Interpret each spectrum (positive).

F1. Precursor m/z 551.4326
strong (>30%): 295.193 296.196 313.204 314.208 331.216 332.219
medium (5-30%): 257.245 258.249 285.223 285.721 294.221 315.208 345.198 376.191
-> No annotation. Eluted at 11.2 min.

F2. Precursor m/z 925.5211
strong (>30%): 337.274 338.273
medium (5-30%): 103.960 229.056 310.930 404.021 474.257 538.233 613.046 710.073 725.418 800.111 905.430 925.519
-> [M+H]+ of C45H82O15P2; a weak lead is CCCCCC=CCC=CCCCCCCCC(=O)OCC(O)COP(=O)(O)OCC(O)COP(=O)(O)OCC(O)COC(=O)CCCCCCCC=CCC=CCCCCC or something close to it. Eluted at 11.9 min.

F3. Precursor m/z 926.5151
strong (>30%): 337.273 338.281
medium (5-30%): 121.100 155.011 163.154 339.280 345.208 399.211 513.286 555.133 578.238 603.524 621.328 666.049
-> [M+H]+ of C45H82O15P2; a weak lead is CCCCCC=CCC=CCCCCCCCC(=O)OCC(O)COP(=O)(O)OCC(O)COP(=O)(O)OCC(O)COC(=O)CCCCCCCC=CCC=CCCCCC or something close to it. The selected precursor is its M+1 isotope peak. Eluted at 12.1 min.

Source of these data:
Source: Mus musculus
Mass spectrometer: maXis
Preparation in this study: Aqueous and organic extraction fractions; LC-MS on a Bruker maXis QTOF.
Extract: aqueous
Dataset: Mouse dataset
